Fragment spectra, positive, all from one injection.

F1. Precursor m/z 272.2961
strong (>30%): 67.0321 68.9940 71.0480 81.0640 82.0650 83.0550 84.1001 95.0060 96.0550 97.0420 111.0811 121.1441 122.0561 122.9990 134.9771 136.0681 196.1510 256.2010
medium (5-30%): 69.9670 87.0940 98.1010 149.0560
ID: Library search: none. Formula: undetermined. Elutes at 1063 s.

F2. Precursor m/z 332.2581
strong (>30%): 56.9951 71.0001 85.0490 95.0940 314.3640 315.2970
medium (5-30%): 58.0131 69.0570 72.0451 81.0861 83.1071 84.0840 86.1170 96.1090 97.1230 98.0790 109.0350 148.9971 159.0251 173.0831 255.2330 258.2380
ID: Tentative composition C21H34NO2+. A better scan would help confirm this. Much of the strong signal is not assigned to this ion. Elutes at 1058 s.

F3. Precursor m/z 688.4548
strong (>30%): 184.0730 [C5H15NO4P+]
medium (5-30%): 210.2021 490.0240
weak (<5%): 70.9930 73.9770 83.0311 85.0540 86.1120 97.0520 133.1460 357.3070 505.3680
ID: Tentative composition C36H67NO9P+. Likely class: Glycerophospholipids. Confidence 0.81. Elutes at 1057 s.

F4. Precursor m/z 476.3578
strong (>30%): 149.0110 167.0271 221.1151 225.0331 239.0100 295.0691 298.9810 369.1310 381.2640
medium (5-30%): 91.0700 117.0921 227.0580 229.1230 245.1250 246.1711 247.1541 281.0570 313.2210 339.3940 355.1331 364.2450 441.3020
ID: Tentative composition C25H50NO7+. Elutes at 1060 s.

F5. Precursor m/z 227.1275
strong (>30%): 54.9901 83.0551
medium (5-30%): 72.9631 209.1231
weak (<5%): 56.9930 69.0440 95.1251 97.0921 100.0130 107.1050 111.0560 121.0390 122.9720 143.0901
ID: Tentative composition C12H19O4+. A better scan would help confirm this. Much of the strong signal is not assigned to this ion. Elutes at 1057 s.

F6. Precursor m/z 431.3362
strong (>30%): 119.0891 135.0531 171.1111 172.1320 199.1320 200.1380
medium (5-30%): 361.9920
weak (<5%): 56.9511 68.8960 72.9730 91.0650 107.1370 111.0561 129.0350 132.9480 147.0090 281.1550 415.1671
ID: Tentative composition C24H47O6+. A better scan would help confirm this. Much of the strong signal is not assigned to this ion. Elutes at 1063 s.

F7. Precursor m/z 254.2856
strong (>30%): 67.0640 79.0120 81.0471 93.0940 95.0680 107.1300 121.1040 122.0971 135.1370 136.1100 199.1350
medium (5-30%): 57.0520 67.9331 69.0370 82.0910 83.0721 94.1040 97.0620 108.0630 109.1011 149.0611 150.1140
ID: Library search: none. Formula: undetermined. Elutes at 1061 s.

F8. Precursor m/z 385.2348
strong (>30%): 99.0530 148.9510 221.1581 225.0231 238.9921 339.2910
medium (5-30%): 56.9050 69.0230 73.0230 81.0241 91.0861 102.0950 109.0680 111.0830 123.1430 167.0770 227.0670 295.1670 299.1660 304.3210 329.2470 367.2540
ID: Tentative composition C22H34NaO4+. Another ion of the same compound would help confirm this. Much of the strong signal is not assigned to this ion. Elutes at 1059 s.

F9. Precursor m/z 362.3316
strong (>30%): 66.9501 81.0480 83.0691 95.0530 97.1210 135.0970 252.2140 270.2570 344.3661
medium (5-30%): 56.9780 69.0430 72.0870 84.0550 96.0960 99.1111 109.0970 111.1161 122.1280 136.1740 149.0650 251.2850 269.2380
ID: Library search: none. Formula: undetermined. Elutes at 1062 s.

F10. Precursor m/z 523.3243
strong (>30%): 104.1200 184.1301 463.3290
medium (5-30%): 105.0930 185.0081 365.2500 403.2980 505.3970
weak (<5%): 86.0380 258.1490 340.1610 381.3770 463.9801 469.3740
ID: The ion is C27H48NaO8+. A better scan would help confirm this. Much of the strong signal is not assigned to this ion. Elutes at 1056 s.

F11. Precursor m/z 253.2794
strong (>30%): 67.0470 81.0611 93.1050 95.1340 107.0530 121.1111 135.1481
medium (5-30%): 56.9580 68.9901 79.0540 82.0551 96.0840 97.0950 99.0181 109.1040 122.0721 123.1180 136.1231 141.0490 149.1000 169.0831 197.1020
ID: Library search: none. Formula: undetermined. Elutes at 1061 s.

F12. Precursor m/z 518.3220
strong (>30%): 158.9931 381.3680
medium (5-30%): 104.1111 265.2141 [C15H30NaO2+] 459.2851
weak (<5%): 56.9911 117.0510 441.3560
ID: Tentatively the lipid LPC 16:0 (C24H50NO7P, [M+Na]+). Confidence 0.62. Elutes at 1060 s.

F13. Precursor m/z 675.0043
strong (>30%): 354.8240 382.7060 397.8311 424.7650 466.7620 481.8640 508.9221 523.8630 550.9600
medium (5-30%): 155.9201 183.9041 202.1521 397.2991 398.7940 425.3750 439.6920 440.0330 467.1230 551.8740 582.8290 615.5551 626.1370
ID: Likely inorganic or metal-containing ion. Confidence 0.65. Elutes at 1057 s.

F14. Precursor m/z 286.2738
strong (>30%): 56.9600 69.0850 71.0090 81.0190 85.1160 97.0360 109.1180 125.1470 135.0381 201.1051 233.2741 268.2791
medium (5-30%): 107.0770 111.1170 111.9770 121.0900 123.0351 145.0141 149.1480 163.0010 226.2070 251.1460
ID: Tentative composition C17H36NO2+. Much of the strong signal is not assigned to this ion. Elutes at 1058 s.

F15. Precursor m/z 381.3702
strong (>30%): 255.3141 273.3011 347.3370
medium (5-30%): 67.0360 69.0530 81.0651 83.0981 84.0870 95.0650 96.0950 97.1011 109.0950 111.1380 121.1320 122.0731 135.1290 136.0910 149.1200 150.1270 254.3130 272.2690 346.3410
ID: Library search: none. Formula: undetermined. Elutes at 1060 s.

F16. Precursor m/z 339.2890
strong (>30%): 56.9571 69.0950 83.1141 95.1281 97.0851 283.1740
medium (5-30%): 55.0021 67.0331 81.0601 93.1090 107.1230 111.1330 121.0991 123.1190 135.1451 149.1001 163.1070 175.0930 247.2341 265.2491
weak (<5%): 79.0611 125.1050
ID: The ion is C21H39O3+. A better scan would help confirm this. Much of the strong signal is not assigned to this ion. Elutes at 1061 s.

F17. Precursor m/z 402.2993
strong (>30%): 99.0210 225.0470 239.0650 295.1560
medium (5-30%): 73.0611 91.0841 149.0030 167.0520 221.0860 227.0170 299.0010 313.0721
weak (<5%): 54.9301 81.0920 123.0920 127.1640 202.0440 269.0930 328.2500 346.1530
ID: Likely siloxane background ion. A better scan would help confirm this. Confidence 0.93. Elutes at 1061 s.

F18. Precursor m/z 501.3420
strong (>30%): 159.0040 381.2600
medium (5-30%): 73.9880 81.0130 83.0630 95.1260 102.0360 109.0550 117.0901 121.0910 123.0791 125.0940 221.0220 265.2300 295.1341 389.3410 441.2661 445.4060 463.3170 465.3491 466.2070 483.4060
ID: Tentative composition C27H49O8+. Another ion of the same compound would help confirm this. Elutes at 1059 s.

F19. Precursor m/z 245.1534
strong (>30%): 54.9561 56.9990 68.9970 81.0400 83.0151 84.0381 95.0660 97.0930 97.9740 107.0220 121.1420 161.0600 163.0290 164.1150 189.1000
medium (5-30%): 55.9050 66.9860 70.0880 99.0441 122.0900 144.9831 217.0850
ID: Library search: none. Formula: undetermined. Elutes at 1063 s.

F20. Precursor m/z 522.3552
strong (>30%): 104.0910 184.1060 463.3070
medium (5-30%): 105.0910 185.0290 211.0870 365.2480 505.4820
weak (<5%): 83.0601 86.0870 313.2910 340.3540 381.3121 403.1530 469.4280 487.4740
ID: The ion is C26H53NO7P+. A better scan would help confirm this. Much of the strong signal is not assigned to this ion. Elutes at 1061 s.

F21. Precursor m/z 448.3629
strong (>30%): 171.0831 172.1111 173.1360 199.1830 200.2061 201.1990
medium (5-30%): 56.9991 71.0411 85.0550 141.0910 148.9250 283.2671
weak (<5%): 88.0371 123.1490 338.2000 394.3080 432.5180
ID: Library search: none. Formula: undetermined. Elutes at 1063 s.

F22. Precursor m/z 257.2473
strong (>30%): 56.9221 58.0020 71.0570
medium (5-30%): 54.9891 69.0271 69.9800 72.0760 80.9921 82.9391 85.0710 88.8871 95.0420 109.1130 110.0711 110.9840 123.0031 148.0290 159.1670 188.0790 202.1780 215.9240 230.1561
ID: Tentative composition C16H33O2+. Another ion of the same compound would help confirm this. Much of the strong signal is not assigned to this ion. Elutes at 1056 s.

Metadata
Organism or sample type: Homo sapiens
MS platform: Orbitrap Eclipse
Method: MS/MS in quadrupole linear ion trap
Material: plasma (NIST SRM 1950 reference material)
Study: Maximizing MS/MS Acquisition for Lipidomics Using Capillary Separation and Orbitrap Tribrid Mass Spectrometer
